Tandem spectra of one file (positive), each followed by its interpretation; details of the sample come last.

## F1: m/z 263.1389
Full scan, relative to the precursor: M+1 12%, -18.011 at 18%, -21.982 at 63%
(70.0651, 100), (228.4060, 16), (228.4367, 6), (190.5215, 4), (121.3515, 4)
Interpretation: Ion C14H19N2O3+, likely [M+H]+ of C14H18N2O3; structure open. This scan alone may not settle the call. Estimated probability 0.91. Retention time: 1037 s. Collision energy 50.
Peaks: 70.0651 C4H8N+
Candidates for C14H18N2O3 [M+H]+, with the chance of each: Prolylyphenylalanine, O=C(O)C(Cc1ccccc1)NC(=O)C1CCCN1 (29%); none of these (71%)

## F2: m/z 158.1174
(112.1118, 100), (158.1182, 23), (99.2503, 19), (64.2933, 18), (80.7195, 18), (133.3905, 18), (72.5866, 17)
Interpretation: The ion is C8H16NO2+. This scan alone may not settle the call. Estimated probability 0.98. Retention time: 1036 s. Collision energy 50.
Peaks: 158.1182 C8H16NO2+ precursor; 112.1118 C7H14N+ loss of CH2O2

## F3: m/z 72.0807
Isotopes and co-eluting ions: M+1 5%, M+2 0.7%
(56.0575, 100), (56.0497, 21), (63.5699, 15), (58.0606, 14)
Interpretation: Tentative composition C4H10N+. Some main peaks are unassigned, so the spectrum may be mixed. Retention time: 1036 s. Collision energy 50.

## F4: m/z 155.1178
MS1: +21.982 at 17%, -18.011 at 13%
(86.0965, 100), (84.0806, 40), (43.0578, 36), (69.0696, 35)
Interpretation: Ion C8H15N2O+, likely [M+H]+ of C8H14N2O; structure open. Likely class: Carboxylic acids and derivatives. Estimated probability 0.87. Retention time: 1036 s. Collision energy 50.
Peaks: 86.0965 C5H12N+ loss of C3H3NO; 84.0806 C5H10N+ loss of C3H5NO; 69.0696 C5H9+ loss of C3H6N2O

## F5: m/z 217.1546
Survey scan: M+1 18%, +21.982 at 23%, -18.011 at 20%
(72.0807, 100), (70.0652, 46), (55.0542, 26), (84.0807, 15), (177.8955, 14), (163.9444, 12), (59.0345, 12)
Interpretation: Ion C10H21N2O3+, likely [M+H]+ of C10H20N2O3; structure open. Estimated probability 0.86. Retention time: 1037 s. Collision energy 50.
Peaks: 84.0807 C5H10N+; 72.0807 C4H10N+; 70.0652 C4H8N+; 55.0542 C4H7+
Candidates for C10H20N2O3 [M+H]+, with the chance of each: Valylvaline, CC(C)C(N)C(=O)NC(C(=O)O)C(C)C (12%); none of these (88%)

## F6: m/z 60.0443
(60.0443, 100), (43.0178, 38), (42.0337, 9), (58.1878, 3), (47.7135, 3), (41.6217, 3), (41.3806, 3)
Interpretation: Tentatively Acetamide, CC(N)=O or a related isomer (C2H5NO, [M+H]+). Likely class: Carboximidic acids and derivatives. Estimated probability 0.52. Retention time: 1038 s. Collision energy 50.
Peaks: 60.0443 C2H6NO+ precursor; 43.0178 C2H3O+ loss of NH3; 42.0337 C2H4N+ loss of H2O
Candidates for C2H5NO [M+H]+, with the chance of each: Acetamide, CC(N)=O (48%); none of these (52%)

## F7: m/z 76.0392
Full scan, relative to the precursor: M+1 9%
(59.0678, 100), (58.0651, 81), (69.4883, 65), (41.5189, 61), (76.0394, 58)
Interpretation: Tentative composition C2H6NO2+. Some main peaks are unassigned, so the spectrum may be mixed. Retention time: 1037 s. Collision energy 50.

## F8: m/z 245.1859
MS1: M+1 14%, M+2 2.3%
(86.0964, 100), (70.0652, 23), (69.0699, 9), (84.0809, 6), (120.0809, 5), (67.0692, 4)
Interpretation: Tentatively H-Leu-Ile-OH, CCC(C)C(NC(=O)C(N)CC(C)C)C(=O)O or a related isomer (C12H24N2O3, [M+H]+). Likely class: Carboxylic acids and derivatives. Estimated probability 0.57. Retention time: 1037 s. Collision energy 50.
Peaks: 120.0809 C8H10N+; 86.0964 C5H12N+; 84.0809 C5H10N+; 70.0652 C4H8N+; 69.0699 C5H9+

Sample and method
Sample origin: Escherichia coli
Instrument: Thermo Orbitrap Exploris 240
Material: culture supernatant
Time: 4 h
Strain: clinical isolate
Dose: 4x MIC
Data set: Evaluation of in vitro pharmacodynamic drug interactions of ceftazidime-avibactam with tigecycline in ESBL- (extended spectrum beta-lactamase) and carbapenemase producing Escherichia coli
